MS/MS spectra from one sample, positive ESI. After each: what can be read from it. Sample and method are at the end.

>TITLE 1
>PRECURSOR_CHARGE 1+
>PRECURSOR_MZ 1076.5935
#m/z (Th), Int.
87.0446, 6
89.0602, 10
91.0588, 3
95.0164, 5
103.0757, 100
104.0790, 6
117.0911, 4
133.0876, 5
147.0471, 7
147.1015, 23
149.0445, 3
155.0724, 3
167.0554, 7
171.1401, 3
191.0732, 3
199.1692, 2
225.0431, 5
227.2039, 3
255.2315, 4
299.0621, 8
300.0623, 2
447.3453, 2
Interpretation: By mass alone: 89.0602 C4H9O2+, 87.0446 C4H7O2+. No formula scored well. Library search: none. RT = 540 s

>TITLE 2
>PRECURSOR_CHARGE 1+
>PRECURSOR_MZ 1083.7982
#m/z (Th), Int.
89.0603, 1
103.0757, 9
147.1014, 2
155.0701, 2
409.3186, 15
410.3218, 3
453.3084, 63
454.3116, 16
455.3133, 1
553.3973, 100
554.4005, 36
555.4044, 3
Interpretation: Composition C64H108N4NaO8+; not identified further. Another ion of the same compound would help confirm this. Much of the strong signal is not assigned to this ion. RT = 515 s

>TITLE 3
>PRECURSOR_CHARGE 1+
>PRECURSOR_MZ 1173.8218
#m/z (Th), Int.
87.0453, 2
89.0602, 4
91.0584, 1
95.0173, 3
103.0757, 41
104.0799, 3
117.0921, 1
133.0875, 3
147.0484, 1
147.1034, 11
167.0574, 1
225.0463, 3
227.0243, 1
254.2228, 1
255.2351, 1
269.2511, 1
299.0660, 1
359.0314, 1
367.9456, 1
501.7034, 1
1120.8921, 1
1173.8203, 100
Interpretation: By mass alone: 89.0602 C4H9O2+, 87.0453 C4H7O2+. No formula scored well. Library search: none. RT = 622 s

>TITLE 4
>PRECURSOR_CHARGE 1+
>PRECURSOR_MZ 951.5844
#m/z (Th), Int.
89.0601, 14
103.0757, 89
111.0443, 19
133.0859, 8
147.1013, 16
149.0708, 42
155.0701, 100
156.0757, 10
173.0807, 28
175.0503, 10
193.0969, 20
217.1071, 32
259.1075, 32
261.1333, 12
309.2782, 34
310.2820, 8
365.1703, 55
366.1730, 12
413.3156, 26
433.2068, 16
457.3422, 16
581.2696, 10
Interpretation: By mass alone: 89.0601 C4H9O2+. No formula scored well. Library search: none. RT = 498 s

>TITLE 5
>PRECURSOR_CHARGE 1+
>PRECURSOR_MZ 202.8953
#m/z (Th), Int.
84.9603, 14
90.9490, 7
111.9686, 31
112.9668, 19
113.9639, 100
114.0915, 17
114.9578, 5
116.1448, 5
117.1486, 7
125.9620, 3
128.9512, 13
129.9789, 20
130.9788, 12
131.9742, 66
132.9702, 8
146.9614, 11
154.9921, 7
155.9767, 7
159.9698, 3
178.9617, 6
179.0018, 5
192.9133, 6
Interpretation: Likely inorganic or metal-containing ion. (p = 0.80). RT = 662 s

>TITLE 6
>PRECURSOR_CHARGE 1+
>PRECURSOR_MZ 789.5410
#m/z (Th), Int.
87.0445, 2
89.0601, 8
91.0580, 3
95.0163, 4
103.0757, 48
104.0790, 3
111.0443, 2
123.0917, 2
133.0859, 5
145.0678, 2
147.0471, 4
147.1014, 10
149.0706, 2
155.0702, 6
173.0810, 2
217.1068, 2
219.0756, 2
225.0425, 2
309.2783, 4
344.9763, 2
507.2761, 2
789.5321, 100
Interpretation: Tentative composition C40H78NaO13+. Another ion of the same compound would help confirm this. (p = 0.67). RT = 492 s.
Fragment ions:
  789.5321 = precursor
  507.2761 = C22H44NaO11+
  147.1014 = C7H15O3+
  133.0859 = C6H13O3+
  103.0757 = C5H11O2+
  89.0601 = C4H9O2+
  87.0445 = C4H7O2+

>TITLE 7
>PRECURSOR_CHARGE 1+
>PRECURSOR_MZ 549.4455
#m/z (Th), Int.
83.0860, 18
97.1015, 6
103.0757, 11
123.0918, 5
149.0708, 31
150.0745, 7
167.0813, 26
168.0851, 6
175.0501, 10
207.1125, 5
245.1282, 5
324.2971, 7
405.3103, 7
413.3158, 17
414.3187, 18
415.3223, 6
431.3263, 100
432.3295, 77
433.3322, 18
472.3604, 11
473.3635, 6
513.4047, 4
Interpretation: Tentative composition C29H61N2O7+. Another ion of the same compound would help confirm this. (p = 0.73). RT = 504 s.
Fragment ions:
  472.3604 = C26H50NO6+ loss of C3H11NO
  432.3295 = C23H46NO6+
  207.1125 = C11H15N2O2+
  167.0813 = C8H11N2O2+
  149.0708 = C8H9N2O+
  123.0918 = C7H11N2+
  103.0757 = C5H11O2+
  97.1015 = C7H13+
  83.0860 = C6H11+

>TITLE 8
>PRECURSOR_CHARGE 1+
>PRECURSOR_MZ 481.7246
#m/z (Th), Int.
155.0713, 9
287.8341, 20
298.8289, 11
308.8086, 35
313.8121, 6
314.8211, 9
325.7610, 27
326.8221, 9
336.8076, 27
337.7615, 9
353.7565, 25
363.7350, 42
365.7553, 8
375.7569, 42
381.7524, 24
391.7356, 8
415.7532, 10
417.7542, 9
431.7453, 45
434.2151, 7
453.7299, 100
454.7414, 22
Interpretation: Likely inorganic or metal-containing ion. (p = 0.80). RT = 676 s

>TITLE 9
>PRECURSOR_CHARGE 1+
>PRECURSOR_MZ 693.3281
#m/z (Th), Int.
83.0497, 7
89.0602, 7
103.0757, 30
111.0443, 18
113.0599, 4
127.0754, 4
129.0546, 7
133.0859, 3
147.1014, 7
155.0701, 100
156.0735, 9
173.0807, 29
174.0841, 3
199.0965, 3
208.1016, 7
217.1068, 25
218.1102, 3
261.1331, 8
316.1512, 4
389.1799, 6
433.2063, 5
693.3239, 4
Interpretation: C32H53O16+; most likely C32H52O16 as [M+H]+. No structure assigned. (p = 0.75). RT = 376 s.
Fragment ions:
  433.2063 = C20H33O10+
  389.1799 = C18H29O9+
  261.1331 = C12H21O6+
  217.1068 = C10H17O5+
  147.1014 = C7H15O3+
  129.0546 = C6H9O3+
  127.0754 = C7H11O2+
  111.0443 = C6H7O2+
  103.0757 = C5H11O2+
  89.0602 = C4H9O2+
  83.0497 = C5H7O+

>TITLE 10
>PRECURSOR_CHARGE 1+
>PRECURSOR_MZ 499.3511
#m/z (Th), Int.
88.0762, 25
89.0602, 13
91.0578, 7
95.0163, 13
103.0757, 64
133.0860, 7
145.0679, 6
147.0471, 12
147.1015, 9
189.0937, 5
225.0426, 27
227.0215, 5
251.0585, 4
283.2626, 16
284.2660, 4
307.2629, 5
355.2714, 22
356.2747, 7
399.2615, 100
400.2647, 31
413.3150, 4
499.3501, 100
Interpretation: Tentative composition C28H48N2NaO4+. Another ion of the same compound would help confirm this. (p = 0.61). RT = 470 s.
Fragment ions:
  499.3501 = precursor
  399.2615 = C22H36N2NaO3+
  355.2714 = C21H36N2NaO+
  283.2626 = C18H35O2+
  147.1015 = C7H15O3+
  103.0757 = C5H11O2+
  88.0762 = C4H10NO+

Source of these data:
Organism: Homo sapiens
Mass spectrometer: Q Exactive
Preparation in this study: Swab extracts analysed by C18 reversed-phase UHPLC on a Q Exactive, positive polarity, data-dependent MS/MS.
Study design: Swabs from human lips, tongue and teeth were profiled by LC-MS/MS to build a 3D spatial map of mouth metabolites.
Method: C18 RP-UHPLC, Q Exactive, positive mode
Material: mouth swab
Study: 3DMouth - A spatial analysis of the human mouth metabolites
Keywords: Human, Swab, Mouth, Teeth
